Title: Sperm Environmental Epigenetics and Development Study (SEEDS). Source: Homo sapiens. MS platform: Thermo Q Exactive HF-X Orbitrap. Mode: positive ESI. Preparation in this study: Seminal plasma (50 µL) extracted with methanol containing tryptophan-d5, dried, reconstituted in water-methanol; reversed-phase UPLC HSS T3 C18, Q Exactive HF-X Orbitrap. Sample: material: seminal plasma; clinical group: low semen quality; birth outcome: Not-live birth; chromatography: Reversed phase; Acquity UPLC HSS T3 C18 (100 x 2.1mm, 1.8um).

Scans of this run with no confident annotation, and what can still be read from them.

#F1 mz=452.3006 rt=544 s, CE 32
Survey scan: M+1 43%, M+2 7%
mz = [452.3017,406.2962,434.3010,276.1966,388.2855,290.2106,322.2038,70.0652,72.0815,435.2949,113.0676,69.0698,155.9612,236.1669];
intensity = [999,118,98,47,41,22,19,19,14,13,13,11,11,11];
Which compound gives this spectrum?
Best ion formula, uncertain: C25H42NO6+. Confidence 0.79.
Assigned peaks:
  69.0698: C5H9+
  70.0652: C4H8N+
  72.0815: C4H10N+
  276.1966: C17H26NO2+
  388.2855: C24H38NO3+ loss of CH2O2 + H2O
  406.2962: C24H40NO4+ loss of CH2O2
  452.3017: precursor

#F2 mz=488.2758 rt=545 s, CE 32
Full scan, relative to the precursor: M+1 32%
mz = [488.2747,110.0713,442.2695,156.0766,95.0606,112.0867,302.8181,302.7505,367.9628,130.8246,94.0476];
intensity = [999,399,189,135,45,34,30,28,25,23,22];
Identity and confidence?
Best ion formula, uncertain: C26H38N3O6+. Confidence 0.66.
Assigned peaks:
  95.0606: C5H7N2+
  110.0713: C5H8N3+
  112.0867: C5H10N3+
  156.0766: C6H10N3O2+
  442.2695: C25H36N3O4+ loss of CH2O2
  488.2747: precursor

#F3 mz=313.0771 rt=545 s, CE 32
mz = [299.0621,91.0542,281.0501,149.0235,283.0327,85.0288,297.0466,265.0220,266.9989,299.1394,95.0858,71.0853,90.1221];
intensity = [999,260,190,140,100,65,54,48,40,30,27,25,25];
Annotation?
Low-mass fragments fit 91.0542 C7H7+, 85.0288 C4H5O2+. Formula: undetermined. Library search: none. The spectrum may be mixed.

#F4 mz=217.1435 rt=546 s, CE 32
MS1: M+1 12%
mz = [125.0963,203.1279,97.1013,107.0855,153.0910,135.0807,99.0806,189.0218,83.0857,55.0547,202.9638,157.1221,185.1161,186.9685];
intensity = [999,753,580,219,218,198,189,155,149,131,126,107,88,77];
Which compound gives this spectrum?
[M+H]+ of C11H20O4; best candidate, uncertain: Dimethyl azelate, COC(=O)CCCCCCCC(=O)OC. Confidence 0.61.
Assigned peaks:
  55.0547: C4H7+
  83.0857: C6H11+
  97.1013: C7H13+
  99.0806: C6H11O+
  107.0855: C8H11+
  125.0963: C8H13O+ loss of C3H8O3
  135.0807: C9H11O+ loss of C2H10O3
  153.0910: C9H13O2+ loss of C2H8O2
  157.1221: C9H17O2+ loss of C2H4O2
  203.1279: C10H19O4+ loss of CH2
Possible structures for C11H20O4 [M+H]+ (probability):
  Dimethyl azelate, COC(=O)CCCCCCCC(=O)OC: 0.61
  10-Methoxy-10-oxodecanoic acid, COC(=O)CCCCCCCCC(=O)O: 0.04
  none of these: 0.35

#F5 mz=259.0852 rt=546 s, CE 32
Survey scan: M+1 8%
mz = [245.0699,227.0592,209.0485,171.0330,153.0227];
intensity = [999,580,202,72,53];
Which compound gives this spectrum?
Reads as metal adduct ion. Confidence 0.89.

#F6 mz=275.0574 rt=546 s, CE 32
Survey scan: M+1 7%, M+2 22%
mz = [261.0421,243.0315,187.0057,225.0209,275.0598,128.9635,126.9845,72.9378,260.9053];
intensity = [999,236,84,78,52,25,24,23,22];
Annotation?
Mass differences fit CH4O to 243.0315. Formula candidates: C10H12N4NaO2S+ 0.10. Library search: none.

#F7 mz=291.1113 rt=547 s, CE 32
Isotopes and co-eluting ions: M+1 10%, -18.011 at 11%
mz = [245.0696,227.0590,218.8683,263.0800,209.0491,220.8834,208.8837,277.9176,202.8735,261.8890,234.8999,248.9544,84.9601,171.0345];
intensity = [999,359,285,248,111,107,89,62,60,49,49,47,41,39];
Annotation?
Mass differences fit C2H4 to 263.0800, C2H6O to 245.0696. Formula: undetermined. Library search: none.

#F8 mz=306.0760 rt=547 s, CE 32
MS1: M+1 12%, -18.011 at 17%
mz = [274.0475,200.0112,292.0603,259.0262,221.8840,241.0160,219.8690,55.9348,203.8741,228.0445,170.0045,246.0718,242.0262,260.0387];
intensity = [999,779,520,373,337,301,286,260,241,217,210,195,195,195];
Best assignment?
Reads as iron adduct ion (FeC12H21NO3Na+). This scan alone may not settle the call. Confidence 0.77.

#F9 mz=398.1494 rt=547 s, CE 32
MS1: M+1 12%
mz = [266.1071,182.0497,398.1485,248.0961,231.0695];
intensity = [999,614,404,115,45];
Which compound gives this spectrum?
[M+H]+ of C16H23N5O5S, probably 2-Methylthioribosyl-trans-zeatin, CSc1nc(NCC=C(C)CO)c2ncn(C3OC(CO)C(O)C3O)c2n1. Confidence 0.71.
Assigned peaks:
  182.0497: C6H8N5S+
  266.1071: C11H16N5OS+ from *n1cnc2c(NCC=C(C)CO)nc(SC)nc21
  398.1485: precursor
Possible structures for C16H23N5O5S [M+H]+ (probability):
  2-Methylthioribosyl-trans-zeatin, CSc1nc(NCC=C(C)CO)c2ncn(C3OC(CO)C(O)C3O)c2n1: 0.71
  none of these: 0.29

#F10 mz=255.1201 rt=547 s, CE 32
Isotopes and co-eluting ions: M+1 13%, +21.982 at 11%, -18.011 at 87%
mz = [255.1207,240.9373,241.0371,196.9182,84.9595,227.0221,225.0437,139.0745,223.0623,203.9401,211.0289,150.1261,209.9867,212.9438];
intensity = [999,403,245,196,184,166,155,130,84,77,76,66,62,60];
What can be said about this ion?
Best ion formula, uncertain: C11H20NaO5+. This ion alone may not settle the call.

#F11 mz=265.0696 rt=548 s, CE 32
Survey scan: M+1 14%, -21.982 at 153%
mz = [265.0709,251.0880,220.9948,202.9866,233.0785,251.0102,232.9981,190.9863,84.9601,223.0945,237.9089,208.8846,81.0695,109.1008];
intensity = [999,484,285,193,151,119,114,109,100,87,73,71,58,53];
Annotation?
Ion formula C12H10N4NaO2+; adduct and structure open. This ion alone may not settle the call.

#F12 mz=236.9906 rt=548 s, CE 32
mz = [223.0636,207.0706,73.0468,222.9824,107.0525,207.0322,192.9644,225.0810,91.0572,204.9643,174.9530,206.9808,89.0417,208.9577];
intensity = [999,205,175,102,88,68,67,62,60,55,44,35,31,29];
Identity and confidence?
Reads as siloxane background ion. Confidence 0.95. The spectrum may be mixed.

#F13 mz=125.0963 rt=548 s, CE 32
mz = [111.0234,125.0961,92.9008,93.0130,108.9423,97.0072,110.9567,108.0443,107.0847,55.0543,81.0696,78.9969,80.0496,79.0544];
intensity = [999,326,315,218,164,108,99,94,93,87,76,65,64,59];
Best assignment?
Ion formula C8H13O+; adduct and structure open. This scan alone may not settle the call. Much of the strong signal is not assigned to this ion. The spectrum may be mixed.

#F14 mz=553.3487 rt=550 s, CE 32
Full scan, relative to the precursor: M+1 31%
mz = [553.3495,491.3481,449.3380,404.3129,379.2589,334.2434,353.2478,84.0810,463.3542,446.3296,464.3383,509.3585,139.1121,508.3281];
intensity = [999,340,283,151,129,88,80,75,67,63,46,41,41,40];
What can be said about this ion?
Mass differences fit CO2 to 509.3585, CH3NO to 508.3281. Low-mass fragments fit 139.1121 C9H15O+, 84.0810 C5H10N+. Formula: undetermined. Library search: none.

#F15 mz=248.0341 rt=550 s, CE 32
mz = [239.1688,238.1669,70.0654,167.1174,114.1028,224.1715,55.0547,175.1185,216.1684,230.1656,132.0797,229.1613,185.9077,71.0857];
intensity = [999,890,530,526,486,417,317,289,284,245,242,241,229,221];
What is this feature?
Reads as inorganic or metal-containing ion. This scan alone may not settle the call. Confidence 0.78. The spectrum may be mixed.

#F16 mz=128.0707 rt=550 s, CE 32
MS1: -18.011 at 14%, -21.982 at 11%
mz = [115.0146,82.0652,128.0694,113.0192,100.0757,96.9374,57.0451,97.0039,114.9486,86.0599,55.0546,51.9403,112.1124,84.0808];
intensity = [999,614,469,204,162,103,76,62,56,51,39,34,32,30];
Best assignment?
Ion formula C6H10NO2+; adduct and structure open.

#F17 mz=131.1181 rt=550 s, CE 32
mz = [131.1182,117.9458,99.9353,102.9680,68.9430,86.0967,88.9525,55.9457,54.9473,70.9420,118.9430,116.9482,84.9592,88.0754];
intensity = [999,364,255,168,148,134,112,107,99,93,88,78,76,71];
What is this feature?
Reads as inorganic or metal-containing ion. Confidence 0.80. The spectrum may be mixed.

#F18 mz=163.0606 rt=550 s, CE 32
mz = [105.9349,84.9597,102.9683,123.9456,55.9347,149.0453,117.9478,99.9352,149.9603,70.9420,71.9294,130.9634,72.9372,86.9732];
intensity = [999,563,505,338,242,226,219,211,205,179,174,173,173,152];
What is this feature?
Reads as inorganic or metal-containing ion. Confidence 0.80. The spectrum may be mixed.

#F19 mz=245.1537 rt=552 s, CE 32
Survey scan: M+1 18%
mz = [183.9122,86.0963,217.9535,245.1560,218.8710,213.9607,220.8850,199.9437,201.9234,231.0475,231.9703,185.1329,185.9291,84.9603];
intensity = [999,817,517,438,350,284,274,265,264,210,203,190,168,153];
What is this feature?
Mass differences fit C2H4O2 to 185.1329. Low-mass fragments fit 86.0963 C5H12N+. Formula: undetermined. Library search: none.

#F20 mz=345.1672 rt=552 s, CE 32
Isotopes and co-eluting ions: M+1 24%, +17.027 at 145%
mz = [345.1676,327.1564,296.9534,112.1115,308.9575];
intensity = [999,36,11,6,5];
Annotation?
C18H26NaO5+; most likely C18H26O5 as [M+Na]+. No structure assigned. Confidence 0.77.
Assigned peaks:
  327.1564: C18H24NaO4+ loss of H2O
  345.1676: precursor
Possible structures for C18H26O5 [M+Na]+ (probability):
  Zeranol, CC1CCCC(O)CCCCCc2cc(O)cc(O)c2C(=O)O1: 0.42
  none of these: 0.58

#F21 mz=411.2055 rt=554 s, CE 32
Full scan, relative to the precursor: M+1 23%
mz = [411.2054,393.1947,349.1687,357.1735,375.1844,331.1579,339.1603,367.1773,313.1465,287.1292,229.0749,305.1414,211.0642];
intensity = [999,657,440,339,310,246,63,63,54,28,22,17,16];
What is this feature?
Mass differences fit H2O to 393.1947, 2 H2O to 375.1844, 3 H2O to 357.1735. Formula: undetermined. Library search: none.

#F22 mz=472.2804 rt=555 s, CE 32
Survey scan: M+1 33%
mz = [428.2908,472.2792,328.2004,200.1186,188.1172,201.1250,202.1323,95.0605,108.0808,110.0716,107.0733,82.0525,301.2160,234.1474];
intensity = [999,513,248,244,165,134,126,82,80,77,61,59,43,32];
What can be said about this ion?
Best ion formula, uncertain: C26H38N3O5+. This ion alone may not settle the call. Confidence 0.73.
Assigned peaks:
  95.0605: C5H7N2+
  108.0808: C7H10N+
  110.0716: C5H8N3+
  200.1186: C12H14N3+
  301.2160: C20H29O2+
  328.2004: C16H28N2O5+•
  428.2908: C25H38N3O3+ loss of CO2
  472.2792: precursor

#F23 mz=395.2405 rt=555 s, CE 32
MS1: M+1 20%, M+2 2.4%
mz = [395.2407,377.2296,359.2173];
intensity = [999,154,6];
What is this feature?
C20H36NaO6+; most likely C20H36O6 as [M+Na]+. No structure assigned. Confidence 0.88.
Assigned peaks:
  377.2296: C20H34NaO5+ loss of H2O
  395.2407: precursor

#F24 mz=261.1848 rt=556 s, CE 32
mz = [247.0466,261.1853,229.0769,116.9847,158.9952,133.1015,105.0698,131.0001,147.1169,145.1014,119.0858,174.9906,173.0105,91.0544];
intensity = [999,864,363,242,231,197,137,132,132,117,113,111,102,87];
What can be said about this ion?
Ion formula C17H25O2+; adduct and structure open. This scan alone may not settle the call. Much of the strong signal is not assigned to this ion. The spectrum may be mixed.

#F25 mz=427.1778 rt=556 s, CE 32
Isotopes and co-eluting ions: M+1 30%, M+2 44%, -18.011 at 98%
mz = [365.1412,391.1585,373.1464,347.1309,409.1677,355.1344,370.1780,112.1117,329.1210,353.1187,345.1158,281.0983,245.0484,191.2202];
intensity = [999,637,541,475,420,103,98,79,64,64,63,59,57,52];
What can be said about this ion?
Mass differences fit H2O to 409.1677, 3 H2O to 373.1464. Formula candidates: C24H28ClN2O3+ 0.54. If right, neutral C24H27ClN2O3, [M+H]+. Under C24H28ClN2O3+: fragment formulas: 409.1677 C24H26ClN2O2+, 391.1585 C24H24ClN2O+, 373.1464 C24H22ClN2+, 365.1412 C22H22ClN2O+, 347.1309 C22H20ClN2+, 345.1158 C22H18ClN2+, 245.0484 C13H10ClN2O+, 112.1117 C7H14N+. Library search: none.

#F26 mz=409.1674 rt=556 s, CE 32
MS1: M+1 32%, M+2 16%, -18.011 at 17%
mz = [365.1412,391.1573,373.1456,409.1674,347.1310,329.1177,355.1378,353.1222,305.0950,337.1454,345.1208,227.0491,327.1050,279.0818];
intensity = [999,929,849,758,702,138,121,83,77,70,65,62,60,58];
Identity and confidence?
Mass differences fit H2O to 391.1573, 2 H2O to 373.1456. Formula candidates: C22H22FN4O3+ 0.69. If right, neutral C22H21FN4O3, [M+H]+. Under C22H22FN4O3+: main product ions: 391.1573 C22H20FN4O2+, 373.1456 C22H18FN4O+, 365.1412 C20H18FN4O2+, 347.1310 C20H16FN4O+, 327.1050 C20H12FN4+, 279.0818 C18H12FO2+. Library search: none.

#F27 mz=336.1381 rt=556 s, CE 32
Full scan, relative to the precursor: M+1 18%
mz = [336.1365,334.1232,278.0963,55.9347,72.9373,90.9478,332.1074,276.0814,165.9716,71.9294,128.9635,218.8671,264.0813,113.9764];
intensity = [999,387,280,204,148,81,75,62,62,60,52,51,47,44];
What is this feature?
Reads as iron adduct ion (FeC17H28O3+). Confidence 0.90.

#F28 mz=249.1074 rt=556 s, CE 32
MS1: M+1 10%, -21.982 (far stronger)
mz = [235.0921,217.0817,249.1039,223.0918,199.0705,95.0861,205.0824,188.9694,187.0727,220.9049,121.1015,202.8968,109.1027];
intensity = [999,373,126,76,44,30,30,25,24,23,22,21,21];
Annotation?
Best ion formula, uncertain: C8H14N6NaO2+. This ion alone may not settle the call. Confidence 0.69.
Assigned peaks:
  217.0817: C7H10N6NaO+ loss of CH4O
  223.0918: C6H12N6NaO2+ loss of C2H2
  235.0921: C7H12N6NaO2+ loss of CH2

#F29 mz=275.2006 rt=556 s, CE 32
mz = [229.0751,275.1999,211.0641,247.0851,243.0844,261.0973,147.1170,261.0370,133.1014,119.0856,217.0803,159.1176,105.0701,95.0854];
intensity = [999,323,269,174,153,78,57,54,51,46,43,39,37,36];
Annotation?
Best ion formula, uncertain: C18H27O2+. Much of the strong signal is not assigned to this ion. The spectrum may be mixed.
